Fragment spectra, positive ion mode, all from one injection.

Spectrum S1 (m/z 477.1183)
    124.0409 <6>
    149.0615 <3>
    153.0025 <3>
    162.0198 <2>
    169.0211 <2>
    170.0284 <4>
    180.0156 <3>
    180.0319 <12>
    208.0081 <3>
    210.0251 <8> (C5H8NO8+)
    225.9966 <5>
    226.0170 <100> (C9H8NO4S+)
    227.0235 <10>
    297.0593 <7>
    315.0645 <26> (C12H15N2O6S+)
    316.0712 <2>
    431.9952 <2>
    445.0406 <2>
Assignment: C18H25N2O11S+; most likely C18H24N2O11S as [M+H]+. No structure assigned. Confidence 0.74. Retention time: 1.6 min.

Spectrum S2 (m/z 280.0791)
    83.0106 <17> (C2H4NaO2+)
    84.9608 <8>
    85.0286 <14> (C4H5O2+)
    145.0512 <8>
    160.0380 <5> (C7H7NNaO2+)
    161.0470 <9> (C9H7NO2+•)
    173.0099 <4>
    188.0322 <33> (C8H7NNaO3+ loss of C3H8O3)
    192.0659 <10> (C10H10NO3+ loss of CH5NaO3)
    200.9218 <10>
    216.0283 <5>
    218.0425 <19> (C9H9NNaO4+ loss of C2H6O2)
    218.9322 <4>
    228.9174 <8>
    248.0569 <25>
    249.0616 <7>
    256.9123 <11>
    280.0783 <100> (C11H15NNaO6+ precursor)
Assignment: Tentative composition C11H15NNaO6+. A better scan would help confirm this. Confidence 0.76. Retention time: 1.6 min.

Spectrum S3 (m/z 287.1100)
    84.9603 <2>
    86.0970 <2>
    90.9768 <23>
    95.1093 <1>
    124.0882 <2>
    125.0583 <3> (C5H10NaO2+)
    127.0397 <2>
    130.0874 <3>
    139.0400 <3> (C7H7O3+)
    157.1357 <2>
    166.0527 <2>
    185.0422 <56> (C6H10NaO5+)
    186.0484 <6>
    220.9379 <2>
    237.9128 <3>
    240.9132 <3>
    255.9247 <1>
    287.1098 <100> (C11H20NaO7+ precursor)
Assignment: C11H20NaO7+; most likely C11H20O7 as [M+Na]+. No structure assigned. A better scan would help confirm this. Confidence 0.77. Retention time: 1.6 min.

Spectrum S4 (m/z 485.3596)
    84.0814 <3>
    87.8971 <2>
    102.0914 <100> (C5H12NO+)
    103.0894 <2>
    103.0955 <4>
    118.0668 <2>
    123.1185 <8>
    128.1086 <7>
    140.0697 <2>
    184.1722 <7>
    302.1957 <17> (C15H28NO5+)
    308.9156 <2>
    350.8932 <2>
    424.0919 <2>
    485.3578 <77> (C26H49N2O6+ precursor)
Assignment: Tentatively CC1(C)CC(OC(=O)CCC(=O)OC2CC(C)(C)N(CCO)C(C)(C)C2)CC(C)(C)N1CCO (C26H48N2O6, [M+H]+). A better scan would help confirm this. Confidence 0.58. Retention time: 1.6 min.
Possible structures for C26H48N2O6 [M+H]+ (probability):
- CC1(C)CC(OC(=O)CCC(=O)OC2CC(C)(C)N(CCO)C(C)(C)C2)CC(C)(C)N1CCO: 58%
- CCON1C(C)(C)CC(OC(=O)CCC(=O)OC2CC(C)(C)N(OCC)C(C)(C)C2)CC1(C)C: 4%
- none of these: 38%

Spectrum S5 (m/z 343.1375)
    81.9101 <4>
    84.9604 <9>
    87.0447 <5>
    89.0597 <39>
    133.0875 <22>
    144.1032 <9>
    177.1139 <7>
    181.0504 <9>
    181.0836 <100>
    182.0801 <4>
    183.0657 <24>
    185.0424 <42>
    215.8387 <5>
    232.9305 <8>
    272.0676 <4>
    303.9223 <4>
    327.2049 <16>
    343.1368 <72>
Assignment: Neutral losses: C6H10O5 to 181.0836. By mass alone: 89.0597 C4H9O2+. Possible markers: 89.0597 (polyethylene glycol unit). No formula scored well. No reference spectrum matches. Retention time: 1.6 min.

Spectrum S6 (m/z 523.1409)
    75.8917 <3>
    85.9457 <3>
    102.0922 <6>
    130.0937 <3>
    205.0474 <26> (C9H10NaO4+)
    261.3291 <4>
    267.0868 <7> (C13H15O6+)
    340.8326 <4>
    485.3658 <5>
    523.1431 <100> (C22H28NaO13+ precursor)
Assignment: Tentative composition C22H28NaO13+. A better scan would help confirm this. Confidence 0.74. Retention time: 1.6 min.

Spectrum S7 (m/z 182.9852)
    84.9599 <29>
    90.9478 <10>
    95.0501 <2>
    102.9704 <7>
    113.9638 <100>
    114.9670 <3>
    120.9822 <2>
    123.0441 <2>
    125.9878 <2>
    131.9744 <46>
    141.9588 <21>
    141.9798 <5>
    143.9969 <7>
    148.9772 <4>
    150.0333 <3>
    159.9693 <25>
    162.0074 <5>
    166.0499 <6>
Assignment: Reads as inorganic or metal-containing ion. Confidence 0.80. Retention time: 1.6 min.

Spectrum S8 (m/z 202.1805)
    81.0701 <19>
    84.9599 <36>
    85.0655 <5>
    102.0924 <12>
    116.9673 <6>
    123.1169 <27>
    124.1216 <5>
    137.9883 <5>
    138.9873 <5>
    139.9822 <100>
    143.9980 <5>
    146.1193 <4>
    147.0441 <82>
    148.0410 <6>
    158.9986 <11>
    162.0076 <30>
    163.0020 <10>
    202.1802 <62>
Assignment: Ion formula C11H24NO2+; adduct and structure open. Much of the strong signal is not assigned to this ion. Retention time: 1.6 min.

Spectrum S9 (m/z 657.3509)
    84.0814 <3>
    98.0975 <8>
    107.0507 <3>
    112.1134 <14>
    119.0503 <3>
    129.1385 <17> (C7H17N2+)
    147.0441 <100> (C9H7O2+)
    148.0491 <9>
    155.1197 <7>
    203.1185 <13> (C12H15N2O+)
    204.1022 <33> (C12H14NO2+)
    205.1073 <3>
    275.1754 <14> (C16H23N2O2+)
    437.2346 <3>
    522.2866 <3>
    537.3031 <10>
    538.3041 <3>
    657.3497 <84> (C34H49N4O9+ precursor)
Assignment: Tentative composition C34H49N4O9+. Confidence 0.74. Retention time: 1.6 min.
Possible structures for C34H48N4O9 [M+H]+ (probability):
- O=C1CC(c2ccc(O)cc2)NCCCNCCCCN(C(=O)C=Cc2ccc(OC3OC(CO)C(O)C(O)C3O)cc2)CCCN1 (in silico): 11%
- O=C1CC(c2ccc(OC3OC(CO)C(O)C(O)C3O)cc2)NCCCNCCCCN(C(=O)C=Cc2ccc(O)cc2)CCCN1 (in silico): 3%
- none of these: 86%

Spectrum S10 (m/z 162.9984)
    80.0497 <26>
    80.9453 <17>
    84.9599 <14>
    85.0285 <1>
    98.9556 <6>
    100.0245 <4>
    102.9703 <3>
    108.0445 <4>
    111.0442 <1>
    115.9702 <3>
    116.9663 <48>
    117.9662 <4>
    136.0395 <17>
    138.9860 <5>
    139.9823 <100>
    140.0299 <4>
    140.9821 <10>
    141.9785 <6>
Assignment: Reads as inorganic or metal-containing ion. Confidence 0.80. Retention time: 1.7 min.

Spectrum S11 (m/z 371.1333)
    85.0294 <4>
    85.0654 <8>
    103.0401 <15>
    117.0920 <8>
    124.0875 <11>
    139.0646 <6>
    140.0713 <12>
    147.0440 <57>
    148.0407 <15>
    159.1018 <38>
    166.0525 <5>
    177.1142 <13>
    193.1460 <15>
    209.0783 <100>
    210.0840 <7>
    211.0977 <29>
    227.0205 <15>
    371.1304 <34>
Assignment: By mass alone: 159.1018 C8H15O3+, 124.0875 C6H10N3+. No formula scored well. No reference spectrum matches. Retention time: 1.7 min.

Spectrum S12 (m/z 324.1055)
    83.0864 <1> (C6H11+)
    85.0290 <1> (C4H5O2+)
    111.0811 <1> (C7H11O+)
    129.0910 <8> (C7H13O2+)
    164.0344 <18> (C8H6NO3+)
    232.9314 <1>
    324.1053 <100> (C13H19NNaO7+ precursor)
Assignment: C13H19NNaO7+; most likely C13H19NO7 as [M+Na]+. No structure assigned. Another ion of the same compound would help confirm this. Confidence 0.89. Retention time: 1.7 min.

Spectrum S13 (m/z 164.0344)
    80.0497 <68> (C5H6N+ loss of C3O3)
    80.9452 <2>
    81.0530 <4>
    95.0492 <2>
    108.0444 <8> (C6H6NO+ loss of C2O2)
    110.0601 <2>
    111.0441 <3>
    116.9661 <4>
    120.0444 <6> (C7H6NO+ loss of CO2)
    123.0442 <3>
    136.0394 <44> (C7H6NO2+ loss of CO)
    137.0429 <4>
    139.9822 <8>
    140.9821 <3>
    141.9785 <6>
    147.0441 <7>
    148.0392 <5>
    164.0343 <100> (C8H6NO3+ precursor)
Assignment: Tentative composition C8H6NO3+. A better scan would help confirm this. Confidence 0.76. Retention time: 1.7 min.

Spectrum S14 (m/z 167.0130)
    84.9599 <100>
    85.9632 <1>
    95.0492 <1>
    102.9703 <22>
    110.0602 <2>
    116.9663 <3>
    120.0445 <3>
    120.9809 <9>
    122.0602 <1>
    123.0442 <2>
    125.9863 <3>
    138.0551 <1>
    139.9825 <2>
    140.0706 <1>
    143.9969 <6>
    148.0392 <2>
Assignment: Reads as inorganic or metal-containing ion. Confidence 0.80. Retention time: 1.7 min.

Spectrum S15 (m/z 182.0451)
    80.0497 <23> (C5H6N+)
    81.0530 <2>
    90.9478 <4>
    108.0444 <4> (C6H6NO+ loss of C2H2O3)
    111.0440 <2>
    113.9637 <39>
    131.9743 <17>
    136.0394 <20> (C7H6NO2+ loss of CH2O2)
    136.0753 <1>
    137.0426 <2>
    141.9587 <8>
    141.9766 <2>
    148.9768 <1>
    159.9692 <9>
    164.0343 <100> (C8H6NO3+ loss of H2O)
    164.0703 <2>
    165.0378 <11>
Assignment: Likely DIBOA, O=C1C(O)Oc2ccccc2N1O or a close isomer (C8H7NO4, [M+H]+). Confidence 0.74. Retention time: 1.7 min.
Possible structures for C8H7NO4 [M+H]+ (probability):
- DIBOA, O=C1C(O)Oc2ccccc2N1O: 37%
- O=C1Nc2ccc(O)cc2OC1O: 4%
- none of these: 59%

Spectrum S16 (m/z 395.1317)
    75.8754 <1>
    81.0343 <1> (C5H5O+)
    83.0866 <1> (C6H11+)
    127.0410 <1>
    138.0564 <2>
    181.0880 <1>
    185.0421 <9> (C6H10NaO5+)
    232.0705 <21> (C11H13NaO4+•)
    233.0776 <15>
    234.0832 <2>
    235.0624 <2>
    281.0017 <1>
    365.0773 <1>
    395.1314 <100> (C17H24NaO9+ precursor)
Assignment: Likely Syringin, COc1cc(C=CCO)cc(OC)c1OC1OC(CO)C(O)C(O)C1O or a close isomer (C17H24O9, [M+Na]+). Confidence 0.88. Retention time: 1.7 min.
Possible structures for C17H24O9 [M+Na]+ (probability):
- Syringin, COc1cc(C=CCO)cc(OC)c1OC1OC(CO)C(O)C(O)C1O: 88%
- none of these: 12%

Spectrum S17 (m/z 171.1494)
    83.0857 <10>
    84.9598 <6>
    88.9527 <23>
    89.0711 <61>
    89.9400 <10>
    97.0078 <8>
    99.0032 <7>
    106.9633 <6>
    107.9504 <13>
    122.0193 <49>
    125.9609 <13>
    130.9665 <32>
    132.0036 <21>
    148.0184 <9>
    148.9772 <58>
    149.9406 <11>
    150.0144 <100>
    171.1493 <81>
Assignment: Tentative composition C9H19N2O+. The call may need more than this one scan. Much of the strong signal is not assigned to this ion. Retention time: 1.7 min.

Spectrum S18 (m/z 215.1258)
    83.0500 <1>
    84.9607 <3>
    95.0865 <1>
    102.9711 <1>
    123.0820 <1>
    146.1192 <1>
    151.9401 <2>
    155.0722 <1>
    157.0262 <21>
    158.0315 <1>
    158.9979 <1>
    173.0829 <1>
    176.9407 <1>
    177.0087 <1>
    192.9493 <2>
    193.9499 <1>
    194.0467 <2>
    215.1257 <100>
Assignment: Tentative composition C9H20NaO4+. Another ion of the same compound would help confirm this. Retention time: 1.8 min.

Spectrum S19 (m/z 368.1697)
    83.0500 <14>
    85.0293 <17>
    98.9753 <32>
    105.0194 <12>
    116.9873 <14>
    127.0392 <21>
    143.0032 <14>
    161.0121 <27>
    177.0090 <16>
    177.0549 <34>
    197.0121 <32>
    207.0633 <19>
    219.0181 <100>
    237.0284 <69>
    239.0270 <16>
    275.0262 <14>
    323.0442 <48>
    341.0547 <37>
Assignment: Tentative composition C18H26NO7+. A better scan would help confirm this. Much of the strong signal is not assigned to this ion. Retention time: 1.8 min.

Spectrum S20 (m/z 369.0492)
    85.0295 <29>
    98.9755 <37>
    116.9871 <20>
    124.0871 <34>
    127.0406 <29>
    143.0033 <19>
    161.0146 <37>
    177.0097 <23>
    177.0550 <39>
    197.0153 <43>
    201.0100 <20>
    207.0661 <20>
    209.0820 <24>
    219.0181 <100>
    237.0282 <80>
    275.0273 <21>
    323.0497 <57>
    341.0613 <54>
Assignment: By mass alone: 124.0871 C6H10N3+. No formula scored well. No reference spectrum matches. Retention time: 1.8 min.

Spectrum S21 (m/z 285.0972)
    79.0550 <12> (C6H7+)
    84.9606 <4>
    85.0285 <100> (C4H5O2+)
    87.0445 <3>
    91.0391 <8> (C3H7O3+)
    97.0286 <17> (C5H5O2+)
    105.0341 <7> (C7H5O+)
    109.0291 <5> (C6H5O2+)
    123.0441 <52> (C7H7O2+)
    127.0391 <30> (C6H7O3+)
    130.0874 <6>
    145.0497 <30> (C6H9O4+)
    177.0558 <3>
    197.0146 <5>
    222.7430 <3>
    222.9031 <9>
    235.9159 <3>
    240.9135 <12>
Assignment: [M+H]+ of C13H16O7; a weak lead is Benzoyl-beta-D-glucoside, O=C(OC1OC(CO)C(O)C(O)C1O)c1ccccc1 or something close to it. Class: Organooxygen compounds. Confidence 0.62. Retention time: 1.8 min.
Possible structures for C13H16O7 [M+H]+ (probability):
- Benzoyl-beta-D-glucoside, O=C(OC1OC(CO)C(O)C(O)C1O)c1ccccc1: 62%
- none of these: 38%

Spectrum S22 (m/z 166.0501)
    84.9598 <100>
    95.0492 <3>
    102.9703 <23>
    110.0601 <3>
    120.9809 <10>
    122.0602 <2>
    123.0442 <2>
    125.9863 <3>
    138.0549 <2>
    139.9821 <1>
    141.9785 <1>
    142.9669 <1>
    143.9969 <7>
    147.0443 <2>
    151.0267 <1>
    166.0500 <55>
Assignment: Ion formula C8H8NO3+; adduct and structure open. Possibly formed in the source. Much of the strong signal is not assigned to this ion. Retention time: 1.8 min.

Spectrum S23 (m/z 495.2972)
    98.0965 <12> (C6H12N+)
    112.1121 <23> (C7H14N+)
    129.1386 <34> (C7H17N2+)
    147.0442 <48> (C9H7O2+)
    149.0599 <9> (C9H9O2+)
    155.1179 <16> (C8H15N2O+)
    161.0598 <30> (C10H9O2+)
    167.0704 <27> (C9H11O3+)
    181.0860 <27> (C10H13O3+)
    193.0859 <30> (C11H13O3+)
    204.1021 <27> (C12H14NO2+)
    211.0966 <42> (C11H15O4+)
    214.1915 <9> (C11H24N3O+)
    275.1752 <21> (C16H23N2O2+)
    349.2601 <15> (C19H33N4O2+)
    360.2287 <11> (C20H30N3O3+)
    375.2394 <18> (C20H31N4O3+)
    495.2966 <100> (C28H39N4O4+ precursor)
Assignment: [M+H]+ of C28H38N4O4; a weak lead is O=C1CC(c2ccc(O)cc2)NCCCNCCCCN(C(=O)C=Cc2ccc(O)cc2)CCCN1 or something close to it. Confidence 0.51. Retention time: 1.8 min.
Possible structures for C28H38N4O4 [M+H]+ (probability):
- O=C1CC(c2ccc(O)cc2)NCCCNCCCCN(C(=O)C=Cc2ccc(O)cc2)CCCN1: 29%
- none of these: 71%

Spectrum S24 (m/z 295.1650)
    84.9598 <3>
    107.0491 <5> (C7H7O+)
    134.0601 <8> (C8H8NO+)
    148.0757 <4> (C9H10NO+)
    158.9300 <2>
    176.0706 <4> (C10H10NO2+)
    176.9408 <2>
    177.0573 <2>
    204.9364 <4>
    214.9209 <2>
    222.9475 <2>
    232.9281 <16>
    234.1122 <3> (C13H16NO3+ loss of C2H7NO)
    235.1218 <1>
    235.1442 <23> (C13H19N2O2+ loss of C2H4O2)
    236.1469 <4>
    250.9386 <11>
    295.1647 <100> (C15H23N2O4+ precursor)
Assignment: [M+H]+ of C15H22N2O4; a weak lead is H-Tyr-Leu-OH, CC(C)CC(NC(=O)C(N)Cc1ccc(O)cc1)C(=O)O or something close to it. A better scan would help confirm this. Confidence 0.64. Retention time: 1.8 min.
Possible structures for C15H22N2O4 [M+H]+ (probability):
- H-Tyr-Leu-OH, CC(C)CC(NC(=O)C(N)Cc1ccc(O)cc1)C(=O)O: 6%
- H-Tyr-Ile-OH, CCC(C)C(NC(=O)C(N)Cc1ccc(O)cc1)C(=O)O: 5%
- CCCCC(NC(=O)C(N)Cc1ccc(O)cc1)C(=O)O: 3%
- none of these: 86%

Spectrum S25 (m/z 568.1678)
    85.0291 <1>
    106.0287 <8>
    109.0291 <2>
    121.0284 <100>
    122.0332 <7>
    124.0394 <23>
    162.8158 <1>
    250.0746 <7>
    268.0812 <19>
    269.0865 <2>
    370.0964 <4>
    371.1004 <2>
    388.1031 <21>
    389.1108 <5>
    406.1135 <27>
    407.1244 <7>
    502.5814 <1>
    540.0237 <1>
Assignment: Neutral losses: C6H10O5 to 406.1135, C6H12O6 to 388.1031. By mass alone: 124.0394 C6H6NO2+. No formula scored well. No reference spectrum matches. Retention time: 1.8 min.

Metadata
Organism or sample type: Zea mays
Acquired on: Q-Exactive
Preparation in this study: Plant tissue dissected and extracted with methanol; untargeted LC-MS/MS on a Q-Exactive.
Extract: methanol
Treatment: untreated control
Material: corn plant tissue
Dataset: Corn-Bacillus Interaction V
